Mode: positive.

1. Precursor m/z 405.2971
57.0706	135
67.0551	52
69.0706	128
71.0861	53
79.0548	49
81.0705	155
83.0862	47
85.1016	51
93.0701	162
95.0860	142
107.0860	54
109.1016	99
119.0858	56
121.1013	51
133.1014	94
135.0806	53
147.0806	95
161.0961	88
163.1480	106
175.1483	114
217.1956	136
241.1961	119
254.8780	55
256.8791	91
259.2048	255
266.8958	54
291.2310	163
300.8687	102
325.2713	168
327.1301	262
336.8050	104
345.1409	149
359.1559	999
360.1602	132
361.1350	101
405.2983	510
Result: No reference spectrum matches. Formula: undetermined. Fragments with one fitting formula: 161.0961 C11H13O+, 135.0806 C9H11O+, 133.1014 C10H13+, 121.1013 C9H13+, 119.0858 C9H11+, 109.1016 C8H13+, 107.0860 C8H11+, 95.0860 C7H11+, 93.0701 C7H9+, 85.1016 C6H13+, 81.0705 C6H9+, 71.0861 C5H11+, 69.0706 C5H9+. Eluted at 33.6 min.

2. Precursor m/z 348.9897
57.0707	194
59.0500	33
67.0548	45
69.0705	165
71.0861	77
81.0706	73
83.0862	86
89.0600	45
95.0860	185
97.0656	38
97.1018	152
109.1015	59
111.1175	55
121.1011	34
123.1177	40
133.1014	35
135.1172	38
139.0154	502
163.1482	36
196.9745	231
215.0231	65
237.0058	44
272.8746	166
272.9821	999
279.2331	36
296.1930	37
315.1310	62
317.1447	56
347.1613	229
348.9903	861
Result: Likely Tris(1-chloro-2-propyl)phosphate, CC(CCl)OP(=O)(OC(C)CCl)OC(C)CCl or a close isomer (C9H18Cl3O4P, [M+Na]+). Eluted at 33.6 min.
Chance of each structure for C9H18Cl3O4P [M+Na]+: 0.29 Tris(1-chloro-2-propyl)phosphate, CC(CCl)OP(=O)(OC(C)CCl)OC(C)CCl; 0.05 Tris(3-chloropropyl) phosphate, O=P(OCCCCl)(OCCCCl)OCCCCl; 0.04 bis(1-chloropropan-2-yl) 2-chloropropyl phosphate, CC(Cl)COP(=O)(OC(C)CCl)OC(C)CCl; 0.03 Tris(2-chloropropyl) phosphate, CC(Cl)COP(=O)(OCC(C)Cl)OCC(C)Cl; 0.59 something else
Peak assignments: m/z 57.0707 C4H9+; m/z 67.0548 C5H7+; m/z 69.0705 C5H9+; m/z 71.0861 C5H11+; m/z 81.0706 C6H9+; m/z 83.0862 C6H11+; m/z 95.0860 C7H11+; m/z 97.1018 C7H13+; m/z 109.1015 C8H13+; m/z 111.1175 C8H15+; m/z 272.9821 C6H13Cl2NaO4P+ loss of C3H5Cl; m/z 348.9903 C9H18Cl3NaO4P+ (precursor)

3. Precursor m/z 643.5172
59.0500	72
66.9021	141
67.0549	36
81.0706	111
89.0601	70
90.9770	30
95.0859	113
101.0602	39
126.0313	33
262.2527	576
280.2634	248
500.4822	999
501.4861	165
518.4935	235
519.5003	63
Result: The ion is C36H72N2O5P+. Eluted at 33.6 min.

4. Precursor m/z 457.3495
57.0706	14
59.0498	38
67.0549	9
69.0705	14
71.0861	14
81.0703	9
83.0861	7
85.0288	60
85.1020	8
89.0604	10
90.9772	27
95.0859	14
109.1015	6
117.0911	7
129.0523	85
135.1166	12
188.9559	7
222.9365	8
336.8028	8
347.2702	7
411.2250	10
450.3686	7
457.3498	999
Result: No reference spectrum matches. Formula: undetermined. Fragments with one fitting formula: 117.0911 C6H13O2+, 109.1015 C8H13+, 95.0859 C7H11+, 89.0604 C4H9O2+, 85.1020 C6H13+, 85.0288 C4H5O2+, 83.0861 C6H11+, 81.0703 C6H9+, 71.0861 C5H11+, 69.0705 C5H9+, 67.0549 C5H7+, 59.0498 C3H7O+. Eluted at 33.6 min.

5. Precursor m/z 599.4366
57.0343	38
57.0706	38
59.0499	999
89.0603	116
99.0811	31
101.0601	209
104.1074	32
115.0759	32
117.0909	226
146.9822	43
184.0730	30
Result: [M+H]+ of C30H62O11; a weak lead is CC(O)COC(C)COC(C)COC(C)COC(C)COCC(C)OCC(C)OCC(C)OCC(C)OCC(C)O or something close to it. Eluted at 33.6 min.
Chance of each structure for C30H62O11 [M+H]+: 0.30 PPG (10), CC(O)COC(C)COC(C)COC(C)COC(C)COC(C)COC(C)COC(C)COC(C)COC(C)CO; 0.13 CC(O)COC(C)COC(C)COC(C)COC(C)COCC(C)OCC(C)OCC(C)OCC(C)OCC(C)O; 0.57 something else
Peak assignments: m/z 59.0499 C3H7O+; m/z 89.0603 C4H9O2+; m/z 101.0601 C5H9O2+; m/z 117.0909 C6H13O2+

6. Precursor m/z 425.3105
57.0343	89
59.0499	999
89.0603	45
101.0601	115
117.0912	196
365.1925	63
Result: Likely PPG (7), CC(O)COC(C)COC(C)COC(C)COC(C)COC(C)COC(C)CO (C21H44O8, [M+H]+). Eluted at 33.7 min.
Chance of each structure for C21H44O8 [M+H]+: 0.71 PPG (7), CC(O)COC(C)COC(C)COC(C)COC(C)COC(C)COC(C)CO; 0.29 something else
Peak assignments: m/z 57.0343 C3H5O+; m/z 59.0499 C3H7O+; m/z 89.0603 C4H9O2+ (piece *COC(C)CO); m/z 101.0601 C5H9O2+; m/z 117.0912 C6H13O2+

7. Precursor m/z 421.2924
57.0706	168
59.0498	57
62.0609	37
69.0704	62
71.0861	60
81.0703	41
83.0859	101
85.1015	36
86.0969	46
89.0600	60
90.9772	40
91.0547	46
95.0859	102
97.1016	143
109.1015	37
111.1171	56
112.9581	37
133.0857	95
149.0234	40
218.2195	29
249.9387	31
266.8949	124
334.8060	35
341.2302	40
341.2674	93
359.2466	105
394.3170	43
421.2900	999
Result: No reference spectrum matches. Formula: undetermined. Fragments with one fitting formula: 149.0234 C8H5O3+, 111.1171 C8H15+, 109.1015 C8H13+, 97.1016 C7H13+, 95.0859 C7H11+, 91.0547 C7H7+, 89.0600 C4H9O2+, 86.0969 C5H12N+, 85.1015 C6H13+, 83.0859 C6H11+, 81.0703 C6H9+, 71.0861 C5H11+, 69.0704 C5H9+, 59.0498 C3H7O+, 57.0706 C4H9+. Possible markers: 149.0234 (phthalate), 91.0547 (benzyl or tropylium), 89.0600 (polyethylene glycol unit). Eluted at 33.7 min.

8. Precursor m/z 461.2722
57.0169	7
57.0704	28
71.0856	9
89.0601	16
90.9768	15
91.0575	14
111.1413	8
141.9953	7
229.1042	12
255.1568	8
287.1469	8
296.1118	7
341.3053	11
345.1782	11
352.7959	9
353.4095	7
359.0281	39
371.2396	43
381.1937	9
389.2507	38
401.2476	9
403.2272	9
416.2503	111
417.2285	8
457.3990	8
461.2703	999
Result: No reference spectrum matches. Formula: undetermined. Fragments with one fitting formula: 89.0601 C4H9O2+, 71.0856 C5H11+, 57.0704 C4H9+. Eluted at 33.7 min.

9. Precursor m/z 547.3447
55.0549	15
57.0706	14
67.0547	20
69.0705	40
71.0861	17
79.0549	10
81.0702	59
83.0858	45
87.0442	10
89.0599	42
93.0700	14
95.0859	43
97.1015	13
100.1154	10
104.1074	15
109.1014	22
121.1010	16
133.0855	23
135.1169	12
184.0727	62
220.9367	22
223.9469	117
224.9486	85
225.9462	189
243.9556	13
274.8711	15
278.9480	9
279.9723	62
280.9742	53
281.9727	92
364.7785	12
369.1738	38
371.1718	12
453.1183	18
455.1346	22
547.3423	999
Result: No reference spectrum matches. Formula: undetermined. Fragments with one fitting formula: 135.1169 C10H15+, 121.1010 C9H13+, 109.1014 C8H13+, 104.1074 C5H14NO+, 97.1015 C7H13+, 95.0859 C7H11+, 93.0700 C7H9+, 89.0599 C4H9O2+, 87.0442 C4H7O2+, 83.0858 C6H11+, 81.0702 C6H9+, 79.0549 C6H7+, 71.0861 C5H11+, 69.0705 C5H9+, 67.0547 C5H7+, 57.0706 C4H9+, 55.0549 C4H7+. Possible markers: 89.0599 (polyethylene glycol unit). Eluted at 33.7 min.

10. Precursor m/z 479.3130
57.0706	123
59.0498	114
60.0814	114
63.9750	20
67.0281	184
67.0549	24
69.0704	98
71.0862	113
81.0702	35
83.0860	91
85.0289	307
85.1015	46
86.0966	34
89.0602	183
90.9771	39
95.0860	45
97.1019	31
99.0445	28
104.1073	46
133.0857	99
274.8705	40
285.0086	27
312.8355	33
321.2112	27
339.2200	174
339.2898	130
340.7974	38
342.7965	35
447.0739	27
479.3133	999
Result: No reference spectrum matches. Formula: undetermined. Fragments with one fitting formula: 104.1073 C5H14NO+, 99.0445 C5H7O2+, 97.1019 C7H13+, 95.0860 C7H11+, 89.0602 C4H9O2+, 86.0966 C5H12N+, 85.1015 C6H13+, 85.0289 C4H5O2+, 83.0860 C6H11+, 81.0702 C6H9+, 71.0862 C5H11+, 69.0704 C5H9+, 67.0549 C5H7+, 60.0814 C3H10N+, 59.0498 C3H7O+, 57.0706 C4H9+. Possible markers: 89.0602 (polyethylene glycol unit), 85.0289 (the acylcarnitine marker). Eluted at 33.7 min.

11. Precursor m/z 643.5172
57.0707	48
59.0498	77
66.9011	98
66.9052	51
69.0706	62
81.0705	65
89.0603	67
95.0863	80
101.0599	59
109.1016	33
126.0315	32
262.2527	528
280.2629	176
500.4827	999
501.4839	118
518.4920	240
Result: [M+H]+ of C36H71N2O5P; a weak lead is CCCCCCCCCC=CCCC=CC(O)C(COP(=O)(O)CCN)NC(=O)CCCCCCCCCCCCCCC or something close to it. Eluted at 33.7 min.

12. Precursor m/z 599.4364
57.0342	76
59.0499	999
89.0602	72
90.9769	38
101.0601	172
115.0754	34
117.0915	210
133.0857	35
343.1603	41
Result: [M+H]+ of C30H62O11; a weak lead is CC(O)COC(C)COC(C)COC(C)COC(C)COCC(C)OCC(C)OCC(C)OCC(C)OCC(C)O or something close to it. Eluted at 33.7 min.
Chance of each structure for C30H62O11 [M+H]+: 0.30 PPG (10), CC(O)COC(C)COC(C)COC(C)COC(C)COC(C)COC(C)COC(C)COC(C)COC(C)CO; 0.13 CC(O)COC(C)COC(C)COC(C)COC(C)COCC(C)OCC(C)OCC(C)OCC(C)OCC(C)O; 0.57 something else
Peak assignments: m/z 57.0342 C3H5O+; m/z 59.0499 C3H7O+; m/z 89.0602 C4H9O2+; m/z 101.0601 C5H9O2+; m/z 117.0915 C6H13O2+; m/z 343.1603 C13H27O10+

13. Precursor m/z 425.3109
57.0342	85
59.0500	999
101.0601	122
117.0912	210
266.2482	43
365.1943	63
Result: Likely PPG (7), CC(O)COC(C)COC(C)COC(C)COC(C)COC(C)COC(C)CO (C21H44O8, [M+H]+). Likely class: Organooxygen compounds. Eluted at 33.7 min.
Chance of each structure for C21H44O8 [M+H]+: 0.71 PPG (7), CC(O)COC(C)COC(C)COC(C)COC(C)COC(C)COC(C)CO; 0.29 something else
Peak assignments: m/z 57.0342 C3H5O+; m/z 59.0500 C3H7O+; m/z 101.0601 C5H9O2+; m/z 117.0912 C6H13O2+

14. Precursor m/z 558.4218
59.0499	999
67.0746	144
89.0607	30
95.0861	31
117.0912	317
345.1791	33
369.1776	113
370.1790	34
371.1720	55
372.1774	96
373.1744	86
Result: Tentatively PPG (9), CC(O)COC(C)COC(C)COC(C)COC(C)COC(C)COC(C)COC(C)COC(C)CO (C27H56O10, [M+NH4]+). Eluted at 33.7 min.
Chance of each structure for C27H56O10 [M+NH4]+: 0.56 PPG (9), CC(O)COC(C)COC(C)COC(C)COC(C)COC(C)COC(C)COC(C)COC(C)CO; 0.44 something else
Peak assignments: m/z 59.0499 C3H7O+; m/z 117.0912 C6H13O2+

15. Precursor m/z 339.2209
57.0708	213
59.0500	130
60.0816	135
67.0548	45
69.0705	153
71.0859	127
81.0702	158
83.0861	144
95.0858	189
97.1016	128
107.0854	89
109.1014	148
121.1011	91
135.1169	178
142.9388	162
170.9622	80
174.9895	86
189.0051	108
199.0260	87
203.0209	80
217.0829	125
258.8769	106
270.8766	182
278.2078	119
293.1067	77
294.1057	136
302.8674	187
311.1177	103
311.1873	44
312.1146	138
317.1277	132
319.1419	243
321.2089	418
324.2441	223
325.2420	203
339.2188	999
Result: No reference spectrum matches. Formula: undetermined. Fragments with one fitting formula: 135.1169 C10H15+, 121.1011 C9H13+, 109.1014 C8H13+, 107.0854 C8H11+, 97.1016 C7H13+, 95.0858 C7H11+, 83.0861 C6H11+, 81.0702 C6H9+, 71.0859 C5H11+, 69.0705 C5H9+, 67.0548 C5H7+. Eluted at 33.7 min.

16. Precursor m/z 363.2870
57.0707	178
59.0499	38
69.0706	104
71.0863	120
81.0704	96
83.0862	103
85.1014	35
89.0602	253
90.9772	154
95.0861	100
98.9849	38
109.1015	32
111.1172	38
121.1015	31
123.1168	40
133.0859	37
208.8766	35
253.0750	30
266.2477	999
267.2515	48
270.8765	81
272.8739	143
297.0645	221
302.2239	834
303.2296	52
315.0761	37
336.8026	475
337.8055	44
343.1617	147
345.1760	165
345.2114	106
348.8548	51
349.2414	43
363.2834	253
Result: Best ion formula, uncertain: C21H40NaO3+. Possibly formed in the source. Eluted at 33.8 min.

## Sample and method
Organism or sample type: Vulcanidas insolatus
Instrument: Q Exactive
Preparation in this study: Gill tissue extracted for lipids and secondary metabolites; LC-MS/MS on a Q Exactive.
Material: gill tissue
Data set: Bathymodiolus comp
MassIVE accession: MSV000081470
